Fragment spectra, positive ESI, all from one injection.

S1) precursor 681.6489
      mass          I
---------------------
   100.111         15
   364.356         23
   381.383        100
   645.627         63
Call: [M+H]+ of C42H84N2O4; a weak lead is CCCCCCC(O)CCCCCCCCCCC(=O)NCCCCCCNC(=O)CCCCCCCCCCC(O)CCCCCC or something close to it. Confidence 0.59. It comes off at 1863 s.
Candidates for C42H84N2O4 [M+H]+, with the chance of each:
- CCCCCCC(O)CCCCCCCCCCC(=O)NCCCCCCNC(=O)CCCCCCCCCCC(O)CCCCCC, p=59%
- something else, p=41%
Peak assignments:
- 645.627 C42H81N2O2+
- 381.383 C24H49N2O+
- 364.356 C24H46NO+
- 100.111 C6H14N+

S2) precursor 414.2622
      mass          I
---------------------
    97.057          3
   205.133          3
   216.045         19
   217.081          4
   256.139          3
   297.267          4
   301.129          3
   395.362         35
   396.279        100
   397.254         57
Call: Tentative composition C25H36NO4+. Some main peaks are unassigned, so the spectrum may be mixed. It comes off at 1865 s.

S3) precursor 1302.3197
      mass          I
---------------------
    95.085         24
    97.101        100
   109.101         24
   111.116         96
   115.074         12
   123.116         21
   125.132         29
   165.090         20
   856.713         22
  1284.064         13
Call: Fragments with one fitting formula: 125.132 C9H17+, 123.116 C9H15+, 111.116 C8H15+, 109.101 C8H13+, 97.101 C7H13+, 95.085 C7H11+. No confident formula. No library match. It comes off at 1867 s.

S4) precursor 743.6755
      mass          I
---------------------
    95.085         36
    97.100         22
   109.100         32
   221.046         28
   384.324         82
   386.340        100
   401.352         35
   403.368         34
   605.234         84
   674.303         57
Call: Tentative composition C49H88N2NaO+. This scan alone may not settle the call. Confidence 0.68. It comes off at 1870 s.
Peak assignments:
- 403.368 C26H47N2O+
- 401.352 C26H45N2O+
- 386.340 C26H44NO+
- 384.324 C26H42NO+
- 109.100 C8H13+
- 97.100 C7H13+
- 95.085 C7H11+

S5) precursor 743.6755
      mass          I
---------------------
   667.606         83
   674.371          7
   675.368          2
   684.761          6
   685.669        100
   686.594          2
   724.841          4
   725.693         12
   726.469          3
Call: Tentative composition C49H88N2NaO+. This scan alone may not settle the call. It comes off at 1870 s.

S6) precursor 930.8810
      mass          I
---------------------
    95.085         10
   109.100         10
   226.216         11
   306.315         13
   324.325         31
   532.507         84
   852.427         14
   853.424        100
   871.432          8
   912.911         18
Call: Tentative composition C60H116NO5+. This ion alone may not settle the call. Confidence 0.69. It comes off at 1870 s.
Peak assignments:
- 532.507 C35H66NO2+
- 324.325 C21H42NO+
- 306.315 C21H40N+
- 226.216 C14H28NO+
- 109.100 C8H13+
- 95.085 C7H11+

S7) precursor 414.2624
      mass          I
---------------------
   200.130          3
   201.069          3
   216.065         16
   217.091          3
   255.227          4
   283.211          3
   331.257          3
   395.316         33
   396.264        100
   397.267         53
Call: Composition C25H36NO4+; not identified further. This scan alone may not settle the call. Some main peaks are unassigned, so the spectrum may be mixed. It comes off at 1875 s.

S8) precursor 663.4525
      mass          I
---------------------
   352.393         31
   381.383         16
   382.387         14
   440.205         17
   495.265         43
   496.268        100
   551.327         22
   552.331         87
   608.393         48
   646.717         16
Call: Composition C42H64O4P+; not identified further. Some main peaks are unassigned, so the spectrum may be mixed. It comes off at 1878 s.

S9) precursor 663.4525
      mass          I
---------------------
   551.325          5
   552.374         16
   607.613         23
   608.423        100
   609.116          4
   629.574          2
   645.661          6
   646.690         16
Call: Composition C42H64O4P+; not identified further. This scan alone may not settle the call. It comes off at 1879 s.

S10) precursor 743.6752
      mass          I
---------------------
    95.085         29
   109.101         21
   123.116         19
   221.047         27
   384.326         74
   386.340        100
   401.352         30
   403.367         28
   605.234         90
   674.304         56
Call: Fragments with one fitting formula: 123.116 C9H15+, 109.101 C8H13+, 95.085 C7H11+. No confident formula. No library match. It comes off at 1880 s.

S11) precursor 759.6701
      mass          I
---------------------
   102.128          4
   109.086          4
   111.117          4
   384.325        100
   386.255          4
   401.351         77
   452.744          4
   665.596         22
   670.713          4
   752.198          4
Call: Candidate ion formulas, none certain: C44H92N2O5P+, score 0.12. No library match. It comes off at 1882 s.

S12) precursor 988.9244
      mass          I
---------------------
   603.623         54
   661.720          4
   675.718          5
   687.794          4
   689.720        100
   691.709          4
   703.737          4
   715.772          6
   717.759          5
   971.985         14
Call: Tentative composition C63H122NO6+. This scan alone may not settle the call. It comes off at 1884 s.

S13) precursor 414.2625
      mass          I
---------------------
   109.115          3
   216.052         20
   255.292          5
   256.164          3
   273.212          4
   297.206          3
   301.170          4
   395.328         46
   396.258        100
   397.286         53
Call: Tentative composition C25H36NO4+. It comes off at 1885 s.

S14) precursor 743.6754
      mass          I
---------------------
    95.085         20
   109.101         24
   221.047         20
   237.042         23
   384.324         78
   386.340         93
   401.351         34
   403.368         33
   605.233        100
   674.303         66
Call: Fragments with one fitting formula: 109.101 C8H13+, 95.085 C7H11+. No confident formula. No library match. It comes off at 1890 s.

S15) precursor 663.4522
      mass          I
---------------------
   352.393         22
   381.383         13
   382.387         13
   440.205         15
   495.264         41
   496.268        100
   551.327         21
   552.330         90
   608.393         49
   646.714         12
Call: Composition C42H64O4P+; not identified further. Some main peaks are unassigned, so the spectrum may be mixed. It comes off at 1891 s.

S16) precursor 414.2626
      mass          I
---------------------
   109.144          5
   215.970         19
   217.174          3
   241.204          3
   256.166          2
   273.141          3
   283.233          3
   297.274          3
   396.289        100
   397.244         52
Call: Composition C25H36NO4+; not identified further. This scan alone may not settle the call. Some main peaks are unassigned, so the spectrum may be mixed. It comes off at 1896 s.

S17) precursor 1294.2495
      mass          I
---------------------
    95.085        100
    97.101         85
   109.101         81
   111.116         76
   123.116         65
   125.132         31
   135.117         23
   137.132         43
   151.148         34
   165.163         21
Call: Fragments with one fitting formula: 165.163 C12H21+, 151.148 C11H19+, 137.132 C10H17+, 135.117 C10H15+, 125.132 C9H17+, 123.116 C9H15+, 111.116 C8H15+, 109.101 C8H13+, 97.101 C7H13+, 95.085 C7H11+. No confident formula. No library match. It comes off at 1898 s.

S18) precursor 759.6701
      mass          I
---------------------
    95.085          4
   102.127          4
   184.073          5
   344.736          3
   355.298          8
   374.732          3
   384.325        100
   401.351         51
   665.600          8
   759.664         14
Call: Candidate ion formulas, none certain: C44H92N2O5P+, score 0.24; C51H87N2O2+, score 0.11. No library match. It comes off at 1902 s.

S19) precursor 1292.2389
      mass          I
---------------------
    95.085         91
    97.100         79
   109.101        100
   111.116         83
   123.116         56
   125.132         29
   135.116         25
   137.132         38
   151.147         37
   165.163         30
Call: Fragments with one fitting formula: 165.163 C12H21+, 151.147 C11H19+, 137.132 C10H17+, 135.116 C10H15+, 125.132 C9H17+, 123.116 C9H15+, 111.116 C8H15+, 109.101 C8H13+, 97.100 C7H13+, 95.085 C7H11+. No confident formula. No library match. It comes off at 1905 s.

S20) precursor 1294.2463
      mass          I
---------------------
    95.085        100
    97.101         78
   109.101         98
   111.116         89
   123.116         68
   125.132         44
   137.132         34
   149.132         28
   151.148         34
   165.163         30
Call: Fragments with one fitting formula: 165.163 C12H21+, 151.148 C11H19+, 149.132 C11H17+, 137.132 C10H17+, 125.132 C9H17+, 123.116 C9H15+, 111.116 C8H15+, 109.101 C8H13+, 97.101 C7H13+, 95.085 C7H11+. No confident formula. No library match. It comes off at 1906 s.

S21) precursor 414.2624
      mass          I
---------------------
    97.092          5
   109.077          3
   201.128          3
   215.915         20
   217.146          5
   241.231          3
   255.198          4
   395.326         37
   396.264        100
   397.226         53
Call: Composition C25H36NO4+; not identified further. This scan alone may not settle the call. It comes off at 1907 s.

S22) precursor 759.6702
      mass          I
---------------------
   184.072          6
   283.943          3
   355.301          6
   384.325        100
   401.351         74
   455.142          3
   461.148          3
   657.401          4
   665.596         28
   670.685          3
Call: Candidate ion formulas, none certain: C44H92N2O5P+, score 0.12. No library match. It comes off at 1910 s.

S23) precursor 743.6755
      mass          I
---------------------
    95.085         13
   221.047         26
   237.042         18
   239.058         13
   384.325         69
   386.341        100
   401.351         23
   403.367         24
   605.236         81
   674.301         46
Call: Tentative composition C49H88N2NaO+. This scan alone may not settle the call. Confidence 0.79. It comes off at 1912 s.
Peak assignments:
- 403.367 C26H47N2O+
- 401.351 C26H45N2O+
- 386.341 C26H44NO+
- 384.325 C26H42NO+
- 95.085 C7H11+

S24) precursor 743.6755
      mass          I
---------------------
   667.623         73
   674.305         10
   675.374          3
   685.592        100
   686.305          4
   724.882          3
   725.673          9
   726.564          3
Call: Tentative composition C49H88N2NaO+. This scan alone may not settle the call. Some main peaks are unassigned, so the spectrum may be mixed. It comes off at 1912 s.

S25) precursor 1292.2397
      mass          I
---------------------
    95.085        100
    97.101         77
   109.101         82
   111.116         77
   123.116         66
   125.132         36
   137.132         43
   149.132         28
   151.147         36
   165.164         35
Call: Fragments with one fitting formula: 165.164 C12H21+, 151.147 C11H19+, 149.132 C11H17+, 137.132 C10H17+, 125.132 C9H17+, 123.116 C9H15+, 111.116 C8H15+, 109.101 C8H13+, 97.101 C7H13+, 95.085 C7H11+. No confident formula. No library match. It comes off at 1913 s.

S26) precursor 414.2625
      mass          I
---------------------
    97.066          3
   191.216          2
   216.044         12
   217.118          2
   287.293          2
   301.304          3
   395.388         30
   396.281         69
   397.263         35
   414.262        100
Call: Composition C25H36NO4+; not identified further. This scan alone may not settle the call. It comes off at 1915 s.

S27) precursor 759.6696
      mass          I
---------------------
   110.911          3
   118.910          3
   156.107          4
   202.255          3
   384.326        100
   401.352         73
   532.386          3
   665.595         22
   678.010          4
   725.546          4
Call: Candidate ion formulas, none certain: C51H87N2O2+, score 0.12; C46H87N4O4+, score 0.09; C44H92N2O5P+, score 0.08. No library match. It comes off at 1919 s.

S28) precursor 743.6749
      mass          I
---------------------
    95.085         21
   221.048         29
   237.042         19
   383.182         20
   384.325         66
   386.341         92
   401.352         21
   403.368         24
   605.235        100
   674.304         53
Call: Tentative composition C49H88N2NaO+. This scan alone may not settle the call. Confidence 0.79. It comes off at 1921 s.
Peak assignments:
- 403.368 C26H47N2O+
- 401.352 C26H45N2O+
- 386.341 C26H44NO+
- 384.325 C26H42NO+
- 95.085 C7H11+

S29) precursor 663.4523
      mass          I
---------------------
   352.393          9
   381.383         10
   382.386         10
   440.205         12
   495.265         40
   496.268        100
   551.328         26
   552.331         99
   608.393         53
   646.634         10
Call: Composition C42H64O4P+; not identified further. Some main peaks are unassigned, so the spectrum may be mixed. It comes off at 1922 s.

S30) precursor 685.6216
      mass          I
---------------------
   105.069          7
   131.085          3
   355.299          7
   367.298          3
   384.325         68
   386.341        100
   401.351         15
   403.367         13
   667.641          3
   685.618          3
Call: Tentative composition C44H81N2O3+. Confidence 0.67. It comes off at 1924 s.
Candidates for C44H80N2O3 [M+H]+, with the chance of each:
- CCCCCCCCCCCCCCCCCC(=O)NCc1cccc(CNC(=O)CCCCCCCCCCC(O)CCCCCC)c1, p=15%
- CCCCCCCCCCCCCCCCCC(=O)NCc1ccc(CNC(=O)CCCCCCCCCCC(O)CCCCCC)cc1 (in silico), p=4%
- something else, p=81%
Peak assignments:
- 685.618 C44H81N2O3+ (precursor)
- 403.367 C26H47N2O+
- 401.351 C26H45N2O+
- 386.341 C26H44NO+
- 384.325 C26H42NO+
- 355.299 C25H39O+
- 105.069 C8H9+

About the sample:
Source given for the study: soil microbial community
Instrument: LTQ Orbitrap Velos Pro
This injection: material: arid grassland soil; treatment: rewetting with water to 19% gravimetric water; method: LC-MS/MS positive mode, reversed-phase lipidomics; time: 90 min after wet-up
Data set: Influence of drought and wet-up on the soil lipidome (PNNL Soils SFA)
